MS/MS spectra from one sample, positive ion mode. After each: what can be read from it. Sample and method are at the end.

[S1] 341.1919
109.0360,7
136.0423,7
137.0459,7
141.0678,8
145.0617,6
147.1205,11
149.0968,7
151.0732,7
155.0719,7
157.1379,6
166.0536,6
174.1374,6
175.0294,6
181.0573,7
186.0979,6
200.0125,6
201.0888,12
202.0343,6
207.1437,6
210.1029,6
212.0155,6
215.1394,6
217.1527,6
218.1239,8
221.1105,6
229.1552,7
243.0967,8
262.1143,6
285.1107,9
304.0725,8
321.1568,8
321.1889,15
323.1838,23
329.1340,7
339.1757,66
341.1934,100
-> Losses from the precursor: H2O to 323.1838, HF to 321.1889. Small ions: 155.0719 C8H11O3+. Candidate ion formulas, none certain: C13H29N2O8+ 0.16. It comes off at 2.9 min.

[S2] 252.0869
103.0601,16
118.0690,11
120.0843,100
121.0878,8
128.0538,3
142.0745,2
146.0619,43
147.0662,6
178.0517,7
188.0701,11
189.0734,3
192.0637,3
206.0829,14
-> Tentative composition C12H14NO5+. This scan alone may not settle the call. Some main peaks are unassigned, so the spectrum may be mixed. It comes off at 2.7 min.

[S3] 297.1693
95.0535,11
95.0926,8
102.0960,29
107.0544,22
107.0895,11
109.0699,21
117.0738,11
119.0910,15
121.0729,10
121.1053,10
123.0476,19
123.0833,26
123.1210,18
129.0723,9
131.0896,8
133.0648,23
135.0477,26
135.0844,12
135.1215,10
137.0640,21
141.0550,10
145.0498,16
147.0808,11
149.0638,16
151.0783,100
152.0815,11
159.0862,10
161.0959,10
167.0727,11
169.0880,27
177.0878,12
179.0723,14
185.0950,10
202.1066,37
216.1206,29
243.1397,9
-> Ion C16H25O5+, likely [M+H]+ of C16H24O5; structure open. Some main peaks are unassigned, so the spectrum may be mixed. It comes off at 2.9 min.

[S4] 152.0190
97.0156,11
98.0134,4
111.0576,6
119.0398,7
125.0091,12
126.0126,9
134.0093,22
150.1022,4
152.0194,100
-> Reads as metal adduct ion. It comes off at 2.4 min.

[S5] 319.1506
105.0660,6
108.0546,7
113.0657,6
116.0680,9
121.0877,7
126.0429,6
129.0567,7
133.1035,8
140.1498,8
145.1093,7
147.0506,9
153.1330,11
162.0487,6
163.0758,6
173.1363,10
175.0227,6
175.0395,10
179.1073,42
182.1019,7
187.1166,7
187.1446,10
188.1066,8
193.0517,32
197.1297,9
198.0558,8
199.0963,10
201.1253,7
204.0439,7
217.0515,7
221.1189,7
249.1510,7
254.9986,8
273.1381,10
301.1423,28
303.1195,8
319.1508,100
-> Tentative composition C16H24NaO5+. Another ion of the same compound would help confirm this. It comes off at 3.0 min.

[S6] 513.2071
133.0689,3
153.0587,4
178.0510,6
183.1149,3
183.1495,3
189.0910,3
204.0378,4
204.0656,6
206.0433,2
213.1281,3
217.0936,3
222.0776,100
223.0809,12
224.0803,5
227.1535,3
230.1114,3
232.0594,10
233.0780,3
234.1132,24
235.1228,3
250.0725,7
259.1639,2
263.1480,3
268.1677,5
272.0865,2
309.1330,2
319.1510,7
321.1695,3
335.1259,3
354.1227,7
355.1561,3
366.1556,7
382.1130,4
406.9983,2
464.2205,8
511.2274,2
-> Candidate ion formulas, none certain: C23H33N2O11+ 0.09. It comes off at 3.0 min.

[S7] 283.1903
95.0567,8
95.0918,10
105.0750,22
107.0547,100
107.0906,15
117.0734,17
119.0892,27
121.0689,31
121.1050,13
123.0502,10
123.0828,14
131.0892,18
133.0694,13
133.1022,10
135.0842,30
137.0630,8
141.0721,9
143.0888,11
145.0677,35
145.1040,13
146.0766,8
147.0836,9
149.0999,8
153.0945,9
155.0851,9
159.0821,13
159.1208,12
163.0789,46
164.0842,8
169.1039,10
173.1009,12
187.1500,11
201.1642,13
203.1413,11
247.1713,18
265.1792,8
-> Tentative composition C16H27O4+. Some main peaks are unassigned, so the spectrum may be mixed. It comes off at 3.1 min.

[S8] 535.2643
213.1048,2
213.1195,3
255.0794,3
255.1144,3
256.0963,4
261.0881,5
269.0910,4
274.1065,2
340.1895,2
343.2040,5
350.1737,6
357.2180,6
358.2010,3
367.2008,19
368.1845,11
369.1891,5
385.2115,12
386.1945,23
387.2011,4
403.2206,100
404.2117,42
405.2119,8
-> Tentative composition C27H39N2O9+. It comes off at 3.4 min.
Peak assignments: 405.2119: C19H33O9+; 403.2206: C19H33NO8+•; 387.2011: C19H31O8+; 386.1945: C19H30O8+•; 368.1845: C19H28O7+•; 357.2180: C21H29N2O3+; 343.2040: C20H27N2O3+; 261.0881: C13H13N2O4+

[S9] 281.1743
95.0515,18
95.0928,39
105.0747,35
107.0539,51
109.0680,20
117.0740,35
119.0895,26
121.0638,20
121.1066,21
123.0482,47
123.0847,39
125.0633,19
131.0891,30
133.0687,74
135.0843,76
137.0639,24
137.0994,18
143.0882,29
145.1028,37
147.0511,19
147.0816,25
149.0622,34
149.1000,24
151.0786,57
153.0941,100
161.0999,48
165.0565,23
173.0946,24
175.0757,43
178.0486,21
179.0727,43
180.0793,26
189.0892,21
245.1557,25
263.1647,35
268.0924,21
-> The ion is C16H25O4+. Some main peaks are unassigned, so the spectrum may be mixed. It comes off at 3.2 min.

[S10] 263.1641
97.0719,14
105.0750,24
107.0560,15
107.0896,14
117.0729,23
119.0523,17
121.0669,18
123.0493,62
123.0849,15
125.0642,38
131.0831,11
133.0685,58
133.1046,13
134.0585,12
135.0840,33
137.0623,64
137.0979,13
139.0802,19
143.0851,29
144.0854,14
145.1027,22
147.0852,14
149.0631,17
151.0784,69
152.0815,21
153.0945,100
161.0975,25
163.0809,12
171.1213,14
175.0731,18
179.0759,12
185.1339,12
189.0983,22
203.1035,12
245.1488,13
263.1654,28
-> Tentative composition C16H23O3+. Some main peaks are unassigned, so the spectrum may be mixed. It comes off at 3.0 min.

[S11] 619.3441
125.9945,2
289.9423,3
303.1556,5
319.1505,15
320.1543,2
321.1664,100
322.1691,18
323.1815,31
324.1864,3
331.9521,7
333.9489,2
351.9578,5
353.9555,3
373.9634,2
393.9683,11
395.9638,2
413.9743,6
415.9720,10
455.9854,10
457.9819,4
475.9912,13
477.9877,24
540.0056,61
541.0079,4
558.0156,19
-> Tentative composition C32H52NaO10+. It comes off at 3.1 min.
Peak assignments: 323.1815: C25H23+; 321.1664: C25H21+; 319.1505: C25H19+

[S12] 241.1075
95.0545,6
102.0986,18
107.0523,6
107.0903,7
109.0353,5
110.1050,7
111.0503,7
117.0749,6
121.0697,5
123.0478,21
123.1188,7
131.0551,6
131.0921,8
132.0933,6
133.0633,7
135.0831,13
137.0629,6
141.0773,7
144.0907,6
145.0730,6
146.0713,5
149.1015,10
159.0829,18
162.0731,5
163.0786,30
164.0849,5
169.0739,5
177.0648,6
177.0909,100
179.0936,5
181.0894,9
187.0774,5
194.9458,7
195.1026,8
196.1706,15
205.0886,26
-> Tentative composition C12H17O5+. It comes off at 2.6 min.
Peak assignments: 205.0886: C12H13O3+ (2 H2O lost); 195.1026: C11H15O3+ (CH2O2 lost); 187.0774: C12H11O2+ (3 H2O lost); 177.0909: C11H13O2+ (CH2O2 + H2O lost)

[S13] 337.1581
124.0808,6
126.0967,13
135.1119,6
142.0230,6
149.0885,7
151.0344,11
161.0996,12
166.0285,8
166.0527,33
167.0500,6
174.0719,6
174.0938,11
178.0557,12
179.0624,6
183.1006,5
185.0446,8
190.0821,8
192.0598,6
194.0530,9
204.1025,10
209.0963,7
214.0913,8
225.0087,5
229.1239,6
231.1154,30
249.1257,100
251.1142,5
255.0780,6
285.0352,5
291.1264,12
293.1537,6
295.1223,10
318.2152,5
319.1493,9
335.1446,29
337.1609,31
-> Candidate ion formulas, none certain: C17H25N2O3S+ 0.23. It comes off at 2.4 min.

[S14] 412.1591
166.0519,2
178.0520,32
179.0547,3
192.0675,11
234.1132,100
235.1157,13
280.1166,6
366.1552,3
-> Candidate ion formulas, none certain: C23H26NO4S+ 0.26. It comes off at 3.2 min.

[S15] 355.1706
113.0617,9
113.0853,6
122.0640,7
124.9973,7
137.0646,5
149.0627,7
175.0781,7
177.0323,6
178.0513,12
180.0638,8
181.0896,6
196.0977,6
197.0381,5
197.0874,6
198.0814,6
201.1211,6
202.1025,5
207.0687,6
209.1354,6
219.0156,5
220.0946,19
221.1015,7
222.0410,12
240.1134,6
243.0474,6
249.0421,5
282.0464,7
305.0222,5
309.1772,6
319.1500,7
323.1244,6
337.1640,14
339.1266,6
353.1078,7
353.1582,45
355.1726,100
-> Losses from the precursor: H2O to 337.1640, 2 H2O to 319.1500. It comes off at 2.8 min.

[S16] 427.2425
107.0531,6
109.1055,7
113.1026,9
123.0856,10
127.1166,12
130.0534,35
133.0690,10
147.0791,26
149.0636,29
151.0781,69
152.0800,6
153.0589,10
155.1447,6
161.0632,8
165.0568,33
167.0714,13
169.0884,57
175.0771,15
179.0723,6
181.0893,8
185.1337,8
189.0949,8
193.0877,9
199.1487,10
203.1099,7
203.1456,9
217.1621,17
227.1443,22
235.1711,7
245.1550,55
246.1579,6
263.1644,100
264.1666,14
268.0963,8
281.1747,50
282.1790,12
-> Small ions: 155.1447 C10H19O+. It comes off at 3.3 min.

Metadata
Species: Trachymyrmex septentrionalis fungus garden with Trichoderma
MS platform: impact
Study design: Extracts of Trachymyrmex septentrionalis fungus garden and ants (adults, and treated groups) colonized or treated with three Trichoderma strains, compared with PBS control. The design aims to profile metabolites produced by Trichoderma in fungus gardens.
Material: fungus garden
Extract: dichloromethane-methanol 2:1
Data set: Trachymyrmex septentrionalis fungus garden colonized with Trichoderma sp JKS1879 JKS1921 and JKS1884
Keywords: Fungus garden, Trichoderma
